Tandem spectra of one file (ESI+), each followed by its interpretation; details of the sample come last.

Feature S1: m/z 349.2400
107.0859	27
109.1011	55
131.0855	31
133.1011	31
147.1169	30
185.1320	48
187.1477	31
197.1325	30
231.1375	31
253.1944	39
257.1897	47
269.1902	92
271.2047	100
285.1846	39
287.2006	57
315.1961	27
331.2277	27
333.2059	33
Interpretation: Low-mass fragments fit 147.1169 C11H15+, 133.1011 C10H13+, 131.0855 C10H11+, 109.1011 C8H13+, 107.0859 C8H11+. Formula: undetermined. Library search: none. Observed at 4.7 min.

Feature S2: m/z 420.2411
57.0704	78	C4H9+
71.0859	65	C5H11+
81.0701	4	C6H9+
85.1013	37	C6H13+
93.0700	4	C7H9+
107.0856	4	C8H11+
108.9955	18	C2H5O3S+
109.1011	4	C8H13+
121.0648	71	C8H9O+
135.0803	24	C9H11O+
149.0233	50	C8H5O3+
153.0216	66	C4H9O4S+
165.0912	16	C10H13O2+
171.0320	8	C4H11O5S+
193.1223	34	C12H17O2+
197.0483	14	C6H13O5S+
291.0893	100	C12H19O6S+
292.0915	17
Interpretation: Ion formula probably C20H38NO6S+. Estimated probability 0.68. Observed at 4.9 min.
Ranked candidates for C20H34O6S [M+NH4]+: entsufon, CC(C)(C)CC(C)(C)c1ccc(OCCOCCOCCS(=O)(=O)O)cc1 0.46; 2-[2-[2-(2-octylphenoxy)ethoxy]ethoxy]ethanesulfonic acid, CCCCCCCCc1ccccc1OCCOCCOCCS(=O)(=O)O 0.06; something else 0.48

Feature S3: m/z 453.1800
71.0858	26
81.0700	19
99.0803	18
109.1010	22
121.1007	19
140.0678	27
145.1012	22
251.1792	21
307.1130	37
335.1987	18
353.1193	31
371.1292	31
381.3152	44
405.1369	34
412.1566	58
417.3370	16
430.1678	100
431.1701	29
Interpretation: Low-mass fragments fit 145.1012 C11H13+, 121.1007 C9H13+, 109.1010 C8H13+, 81.0700 C6H9+, 71.0858 C5H11+. Formula: undetermined. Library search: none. Observed at 4.9 min.

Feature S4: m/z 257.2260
81.0701	14	C6H9+
83.0856	8	C6H11+
93.0698	9	C7H9+
95.0856	18	C7H11+
107.0854	13	C8H11+
109.1013	18	C8H13+
121.1012	9	C9H13+
133.1011	8	C10H13+
135.1167	14	C10H15+
147.1166	14	C11H15+
149.1326	12	C11H17+
161.1328	14	C12H17+ loss of C7H12
175.1485	16	C13H19+ loss of C6H10
187.1486	8	C14H19+ loss of C5H10
201.1635	13	C15H21+ loss of C4H8
225.1321	21
234.1375	9
257.2263	100	C19H29+ precursor
Interpretation: The ion is C19H29+. Estimated probability 1.00. Observed at 4.9 min.
Ranked candidates: Androstane-3,17-diol, CC12CCC3C(CCC4CC(O)CCC43C)C1CCC2O as [M+H-2H2O]+ 0.08; CC12CCCC1C1CC=C3CC(O)CCC3(C)C1CC2 as [M+H-H2O]+ 0.08; CC12CCCC=C1CCC1C2CCC2(C)C(O)CCC12 as [M+H-H2O]+ 0.08; something else 0.76

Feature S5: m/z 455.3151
71.0859	17	C5H11+
95.0856	19	C7H11+
109.1010	19	C8H13+
121.1013	24	C9H13+
133.1013	15	C10H13+
140.0683	100
145.1015	31	C11H13+
147.1168	18	C11H15+
149.0960	15	C10H13O+
171.1162	18	C13H15+
173.1329	19	C13H17+
253.1961	18	C19H25+
299.2001	100	C20H27O2+
300.2030	21
383.3304	31	C27H43O+ loss of C2O3
401.3434	15
407.1534	16
455.3147	21	C29H43O4+ precursor
Interpretation: Ion formula probably C29H43O4+. Estimated probability 0.66. Observed at 5.1 min.

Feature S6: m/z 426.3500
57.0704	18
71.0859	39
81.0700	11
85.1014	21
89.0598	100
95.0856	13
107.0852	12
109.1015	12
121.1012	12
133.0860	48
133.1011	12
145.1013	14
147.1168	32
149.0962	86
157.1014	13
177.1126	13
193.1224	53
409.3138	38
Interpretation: Low-mass fragments fit 157.1014 C12H13+, 147.1168 C11H15+, 145.1013 C11H13+, 133.1011 C10H13+, 121.1012 C9H13+, 109.1015 C8H13+, 107.0852 C8H11+, 95.0856 C7H11+, 89.0598 C4H9O2+, 85.1014 C6H13+, 81.0700 C6H9+, 71.0859 C5H11+, 57.0704 C4H9+. Formula: undetermined. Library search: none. Observed at 5.1 min.

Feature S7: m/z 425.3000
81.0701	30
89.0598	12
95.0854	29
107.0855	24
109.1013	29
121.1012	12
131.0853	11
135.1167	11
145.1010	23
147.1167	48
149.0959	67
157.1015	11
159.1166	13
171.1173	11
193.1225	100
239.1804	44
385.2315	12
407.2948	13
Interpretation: Low-mass fragments fit 171.1173 C13H15+, 159.1166 C12H15+, 157.1015 C12H13+, 147.1167 C11H15+, 145.1010 C11H13+, 135.1167 C10H15+, 131.0853 C10H11+, 121.1012 C9H13+, 109.1013 C8H13+, 107.0855 C8H11+, 95.0854 C7H11+, 89.0598 C4H9O2+, 81.0701 C6H9+. Candidate ion formulas, none certain: C23H41N2O5+, score 0.31. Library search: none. Observed at 5.1 min.

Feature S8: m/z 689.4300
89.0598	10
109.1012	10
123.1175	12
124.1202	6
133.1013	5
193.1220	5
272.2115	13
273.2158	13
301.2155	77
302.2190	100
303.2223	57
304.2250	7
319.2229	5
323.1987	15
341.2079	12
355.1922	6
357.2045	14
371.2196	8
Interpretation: Low-mass fragments fit 123.1175 C9H15+, 109.1012 C8H13+, 89.0598 C4H9O2+. Formula: undetermined. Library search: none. Observed at 5.2 min.

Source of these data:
Source: Rattus norvegicus
MS platform: Q Exactive
This injection: material: feces
Dataset: ONR RatStudy
